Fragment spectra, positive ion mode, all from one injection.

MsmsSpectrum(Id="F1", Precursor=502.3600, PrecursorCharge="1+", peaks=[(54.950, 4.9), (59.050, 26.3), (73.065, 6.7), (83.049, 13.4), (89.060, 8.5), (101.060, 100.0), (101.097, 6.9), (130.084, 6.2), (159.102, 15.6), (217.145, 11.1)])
Tentative composition C23H52NO10+. Eluted at 5.5 min.
Annotated peaks: 59.050 = C3H7O+ | 73.065 = C4H9O+ | 83.049 = C5H7O+ | 89.060 = C4H9O2+ | 101.060 = C5H9O2+ | 159.102 = C8H15O3+ | 217.145 = C11H21O4+

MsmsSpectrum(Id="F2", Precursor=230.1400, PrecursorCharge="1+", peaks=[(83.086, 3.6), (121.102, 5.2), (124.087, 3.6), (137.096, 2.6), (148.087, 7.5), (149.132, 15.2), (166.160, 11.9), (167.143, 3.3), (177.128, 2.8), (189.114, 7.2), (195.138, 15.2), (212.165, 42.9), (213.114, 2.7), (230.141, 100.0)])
Tentative composition C12H16N5+. Eluted at 5.5 min.

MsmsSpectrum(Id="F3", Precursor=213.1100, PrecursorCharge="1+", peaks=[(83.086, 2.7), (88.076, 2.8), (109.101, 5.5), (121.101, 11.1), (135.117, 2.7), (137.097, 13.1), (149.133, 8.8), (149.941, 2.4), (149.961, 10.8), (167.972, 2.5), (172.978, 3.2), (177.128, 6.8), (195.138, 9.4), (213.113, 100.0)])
No annotation. Eluted at 5.6 min.

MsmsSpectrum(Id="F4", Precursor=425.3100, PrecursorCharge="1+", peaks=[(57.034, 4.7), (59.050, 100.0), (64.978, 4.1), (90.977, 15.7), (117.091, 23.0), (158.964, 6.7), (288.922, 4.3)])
Tentative composition C21H45O8+. Another ion of the same compound would help confirm this. Eluted at 5.6 min.
Annotated peaks: 57.034 = C3H5O+ | 59.050 = C3H7O+ | 117.091 = C6H13O2+

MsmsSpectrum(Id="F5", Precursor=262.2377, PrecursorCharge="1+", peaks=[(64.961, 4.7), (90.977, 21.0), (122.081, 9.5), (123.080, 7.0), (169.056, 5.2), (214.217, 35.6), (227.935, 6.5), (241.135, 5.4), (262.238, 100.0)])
Tentative composition C14H32NO3+. Eluted at 5.8 min.
Annotated peaks: 122.081 = C4H12NO3+ | 123.080 = C8H11O+ | 214.217 = C13H28NO+ loss of CH4O2 | 262.238 = C14H32NO3+ (precursor)

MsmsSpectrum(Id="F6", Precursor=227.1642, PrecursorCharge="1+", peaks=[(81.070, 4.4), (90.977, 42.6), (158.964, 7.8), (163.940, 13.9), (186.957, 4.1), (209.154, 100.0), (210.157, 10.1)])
Tentative composition C13H23O3+. The call may need more than this one scan. Eluted at 5.8 min.
Annotated peaks: 81.070 = C6H9+ | 209.154 = C13H21O2+ loss of H2O

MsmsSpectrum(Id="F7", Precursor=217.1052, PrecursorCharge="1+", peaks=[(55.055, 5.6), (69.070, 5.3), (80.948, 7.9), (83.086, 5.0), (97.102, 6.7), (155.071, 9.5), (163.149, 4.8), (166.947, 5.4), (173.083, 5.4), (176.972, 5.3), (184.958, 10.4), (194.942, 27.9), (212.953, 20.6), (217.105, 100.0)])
Unassigned. Eluted at 5.8 min.

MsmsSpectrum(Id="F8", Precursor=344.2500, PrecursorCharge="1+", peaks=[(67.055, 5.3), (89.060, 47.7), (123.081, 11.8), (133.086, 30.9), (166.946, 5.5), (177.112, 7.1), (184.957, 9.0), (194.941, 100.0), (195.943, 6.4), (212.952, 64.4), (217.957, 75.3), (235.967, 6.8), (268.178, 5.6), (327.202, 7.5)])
Unassigned. Eluted at 5.8 min.

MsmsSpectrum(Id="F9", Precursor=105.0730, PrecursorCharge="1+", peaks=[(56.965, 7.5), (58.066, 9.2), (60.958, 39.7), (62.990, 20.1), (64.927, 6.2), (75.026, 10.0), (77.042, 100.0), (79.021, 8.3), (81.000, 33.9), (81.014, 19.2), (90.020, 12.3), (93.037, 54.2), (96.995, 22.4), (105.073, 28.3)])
Tentative composition C5H13S+. May be an in-source fragment. Some main peaks are unassigned, so the spectrum may be mixed. Eluted at 5.8 min.

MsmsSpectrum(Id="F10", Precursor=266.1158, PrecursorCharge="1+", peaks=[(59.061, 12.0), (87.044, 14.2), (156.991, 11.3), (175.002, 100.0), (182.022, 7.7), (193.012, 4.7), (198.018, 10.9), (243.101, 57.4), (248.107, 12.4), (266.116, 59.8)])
Mass differences fit H2O to 248.107. Eluted at 5.9 min.

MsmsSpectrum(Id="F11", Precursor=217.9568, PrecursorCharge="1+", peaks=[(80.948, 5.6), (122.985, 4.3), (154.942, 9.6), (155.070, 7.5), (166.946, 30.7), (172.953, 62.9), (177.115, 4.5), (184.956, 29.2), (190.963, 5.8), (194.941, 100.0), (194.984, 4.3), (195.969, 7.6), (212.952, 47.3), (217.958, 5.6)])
Reads as inorganic or metal-containing ion. Eluted at 5.9 min.

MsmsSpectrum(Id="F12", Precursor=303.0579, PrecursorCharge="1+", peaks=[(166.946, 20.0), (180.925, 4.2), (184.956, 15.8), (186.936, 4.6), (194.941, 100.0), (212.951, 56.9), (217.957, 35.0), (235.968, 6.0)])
Reads as inorganic or metal-containing ion. Eluted at 5.9 min.

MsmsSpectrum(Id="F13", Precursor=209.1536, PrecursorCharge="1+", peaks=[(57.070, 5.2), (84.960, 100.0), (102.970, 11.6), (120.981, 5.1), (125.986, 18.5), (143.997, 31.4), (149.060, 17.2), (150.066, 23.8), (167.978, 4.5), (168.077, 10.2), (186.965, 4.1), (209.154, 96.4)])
Tentative composition C13H21O2+. The call may need more than this one scan. Some main peaks are unassigned, so the spectrum may be mixed. Eluted at 5.9 min.

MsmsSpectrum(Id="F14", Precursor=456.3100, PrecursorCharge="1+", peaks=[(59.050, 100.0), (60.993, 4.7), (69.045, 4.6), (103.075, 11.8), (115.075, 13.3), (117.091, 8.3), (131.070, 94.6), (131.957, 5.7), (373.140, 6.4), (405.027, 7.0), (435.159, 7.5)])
Candidate ion formulas, none certain: C28H42NO4+, score 0.59; C21H47NO7P+, score 0.19. The first would be C28H41NO4 as [M+H]+. If C28H42NO4+: assigned ions: 131.070 C6H11O3+, 117.091 C6H13O2+, 115.075 C6H11O2+, 103.075 C5H11O2+, 59.050 C3H7O+. Eluted at 6.0 min.

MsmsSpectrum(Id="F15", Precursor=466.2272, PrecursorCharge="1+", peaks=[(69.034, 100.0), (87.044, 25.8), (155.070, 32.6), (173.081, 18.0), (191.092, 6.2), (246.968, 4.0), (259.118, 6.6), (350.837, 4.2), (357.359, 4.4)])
[M+NH4]+ of C20H32O11; best candidate, uncertain: CC(O)CC(=O)OC(C)CC(=O)OC(C)CC(=O)OC(C)CC(=O)OC(C)CC(=O)O. Class: Carboxylic acids and derivatives. Eluted at 6.1 min.
Candidates for C20H32O11 [M+NH4]+, with the chance of each: 0.67 CC(O)CC(=O)OC(C)CC(=O)OC(C)CC(=O)OC(C)CC(=O)OC(C)CC(=O)O | 0.33 something else
Annotated peaks: 69.034 = C4H5O+ | 87.044 = C4H7O2+ | 155.070 = C8H11O3+ | 173.081 = C8H13O4+ | 191.092 = C8H15O5+ | 259.118 = C12H19O6+

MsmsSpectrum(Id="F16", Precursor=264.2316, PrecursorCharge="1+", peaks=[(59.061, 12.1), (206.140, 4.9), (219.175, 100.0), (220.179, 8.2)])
Mass differences fit C2H7N to 219.175. Candidate ion formulas, none certain: C17H30NO+, score 0.22. Eluted at 6.2 min.

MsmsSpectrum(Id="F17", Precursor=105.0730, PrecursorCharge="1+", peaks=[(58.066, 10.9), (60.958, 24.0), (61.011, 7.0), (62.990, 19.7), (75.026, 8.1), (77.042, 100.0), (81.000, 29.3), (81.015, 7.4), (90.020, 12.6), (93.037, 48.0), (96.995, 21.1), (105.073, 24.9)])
Tentative composition C5H13S+. May be an in-source fragment. Some main peaks are unassigned, so the spectrum may be mixed. Eluted at 6.2 min.

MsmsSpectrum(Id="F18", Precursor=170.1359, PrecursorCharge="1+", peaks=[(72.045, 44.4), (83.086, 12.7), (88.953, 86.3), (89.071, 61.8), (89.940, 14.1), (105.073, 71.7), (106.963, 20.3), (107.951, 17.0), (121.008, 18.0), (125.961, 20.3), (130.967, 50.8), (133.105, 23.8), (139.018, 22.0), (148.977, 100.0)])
No annotation. Eluted at 6.2 min.

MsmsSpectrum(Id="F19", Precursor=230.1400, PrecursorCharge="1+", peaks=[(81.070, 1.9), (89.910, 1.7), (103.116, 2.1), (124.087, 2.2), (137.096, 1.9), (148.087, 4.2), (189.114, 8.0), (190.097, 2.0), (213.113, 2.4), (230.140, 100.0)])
Tentative composition C12H16N5+. Eluted at 6.3 min.
Annotated peaks: 81.070 = C6H9+ | 124.087 = C6H10N3+ | 148.087 = C8H10N3+ loss of C4H6N2 | 189.114 = C10H13N4+ loss of C2H3N | 213.113 = C12H13N4+ loss of NH3 | 230.140 = C12H16N5+ (precursor)

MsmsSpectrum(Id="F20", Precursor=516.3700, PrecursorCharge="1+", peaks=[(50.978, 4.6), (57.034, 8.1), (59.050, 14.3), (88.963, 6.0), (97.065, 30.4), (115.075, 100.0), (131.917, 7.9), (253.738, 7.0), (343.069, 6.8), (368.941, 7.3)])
Candidate ion formulas, none certain: C31H50NO5+, score 0.26. Eluted at 6.5 min.

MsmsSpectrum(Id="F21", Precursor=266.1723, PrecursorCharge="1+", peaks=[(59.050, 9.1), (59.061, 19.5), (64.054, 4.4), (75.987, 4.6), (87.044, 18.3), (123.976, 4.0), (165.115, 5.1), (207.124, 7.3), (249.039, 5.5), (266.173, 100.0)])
C13H25NNaO3+; most likely C13H25NO3 as [M+Na]+. No structure assigned. Another ion of the same compound would help confirm this. Eluted at 6.5 min.
Annotated peaks: 59.050 = C3H7O+ | 87.044 = C4H7O2+ | 165.115 = C10H15NO+• | 266.173 = C13H25NNaO3+ (precursor)

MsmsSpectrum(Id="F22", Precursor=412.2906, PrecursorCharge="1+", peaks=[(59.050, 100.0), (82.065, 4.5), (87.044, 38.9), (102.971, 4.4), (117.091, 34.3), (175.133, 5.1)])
Tentative composition C19H42NO8+. Eluted at 6.7 min.
Candidates for C19H38O8 [M+NH4]+, with the chance of each: 0.10 CC(COC(C)COC(C)COC(C)COC(C)COC(C)CO)OC=O (in silico) | 0.06 CC(O)COC(C)COC(C)COC(C)COC(C)COC(C)COC=O (in silico) | 0.84 something else
Annotated peaks: 59.050 = C3H7O+ | 87.044 = C4H7O2+ | 117.091 = C6H13O2+ | 175.133 = C9H19O3+

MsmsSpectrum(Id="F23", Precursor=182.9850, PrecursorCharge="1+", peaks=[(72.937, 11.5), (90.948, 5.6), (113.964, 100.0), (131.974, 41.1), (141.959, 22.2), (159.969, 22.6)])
Reads as inorganic or metal-containing ion. Eluted at 6.8 min.

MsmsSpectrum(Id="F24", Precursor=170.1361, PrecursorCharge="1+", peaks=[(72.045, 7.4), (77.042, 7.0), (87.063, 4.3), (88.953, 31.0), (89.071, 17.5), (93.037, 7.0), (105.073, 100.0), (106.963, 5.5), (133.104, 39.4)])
No annotation. Eluted at 6.8 min.

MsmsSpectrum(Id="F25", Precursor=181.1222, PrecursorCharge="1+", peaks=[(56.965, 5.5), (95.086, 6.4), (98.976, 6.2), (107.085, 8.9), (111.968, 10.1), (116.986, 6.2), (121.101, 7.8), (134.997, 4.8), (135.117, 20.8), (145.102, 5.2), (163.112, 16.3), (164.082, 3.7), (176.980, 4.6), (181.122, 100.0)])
[M+H]+ of C11H16O2; best candidate, uncertain: Dihydroactinidiolide, CC1(C)CCCC2(C)OC(=O)C=C12. Eluted at 6.9 min.
Candidates for C11H16O2 [M+H]+, with the chance of each: 0.58 Dihydroactinidiolide, CC1(C)CCCC2(C)OC(=O)C=C12 | 0.08 5-(but-3-en-1-yl)-3-propylfuran-2(5H)-one, C=CCCC1C=C(CCC)C(=O)O1 | 0.07 7E,10-undecadien-4-olide, C=CCC=CCCC1CCC(=O)O1 | 0.27 something else
Annotated peaks: 95.086 = C7H11+ loss of C4H6O2 | 107.085 = C8H11+ loss of C3H6O2 | 121.101 = C9H13+ loss of C2H4O2 | 135.117 = C10H15+ loss of CH2O2 | 145.102 = C11H13+ loss of 2 H2O | 163.112 = C11H15O+ loss of H2O | 181.122 = C11H17O2+ (precursor)

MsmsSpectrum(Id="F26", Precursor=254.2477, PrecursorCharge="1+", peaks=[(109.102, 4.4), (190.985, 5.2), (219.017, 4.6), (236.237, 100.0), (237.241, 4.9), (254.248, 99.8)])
C16H32NO+; most likely C16H31NO as [M+H]+. No structure assigned. Eluted at 6.9 min.
Annotated peaks: 109.102 = C8H13+ | 236.237 = C16H30N+ loss of H2O | 254.248 = C16H32NO+ (precursor)

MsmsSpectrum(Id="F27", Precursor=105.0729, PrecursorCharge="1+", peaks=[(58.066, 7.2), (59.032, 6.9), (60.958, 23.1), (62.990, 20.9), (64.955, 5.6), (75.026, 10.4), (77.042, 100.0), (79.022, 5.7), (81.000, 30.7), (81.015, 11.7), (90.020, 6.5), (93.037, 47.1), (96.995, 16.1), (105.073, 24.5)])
Tentative composition C5H13S+. May be an in-source fragment. Some main peaks are unassigned, so the spectrum may be mixed. Eluted at 6.9 min.

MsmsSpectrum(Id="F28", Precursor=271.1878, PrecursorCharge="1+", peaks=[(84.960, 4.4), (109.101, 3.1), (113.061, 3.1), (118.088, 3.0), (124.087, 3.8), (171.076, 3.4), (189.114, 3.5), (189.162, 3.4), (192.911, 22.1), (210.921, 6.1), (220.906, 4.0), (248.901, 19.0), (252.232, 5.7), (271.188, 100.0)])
No confident match or formula. Eluted at 6.9 min.

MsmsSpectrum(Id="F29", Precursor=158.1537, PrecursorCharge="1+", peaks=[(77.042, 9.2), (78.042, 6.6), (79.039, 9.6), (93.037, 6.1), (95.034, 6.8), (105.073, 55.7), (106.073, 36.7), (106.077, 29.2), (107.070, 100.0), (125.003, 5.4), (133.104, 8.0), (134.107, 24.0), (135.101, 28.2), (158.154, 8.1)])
Tentative composition C9H20NO+. Some main peaks are unassigned, so the spectrum may be mixed. Eluted at 7.0 min.

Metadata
Mass spectrometer: Q-Exactive plus
Run type: blank
Study: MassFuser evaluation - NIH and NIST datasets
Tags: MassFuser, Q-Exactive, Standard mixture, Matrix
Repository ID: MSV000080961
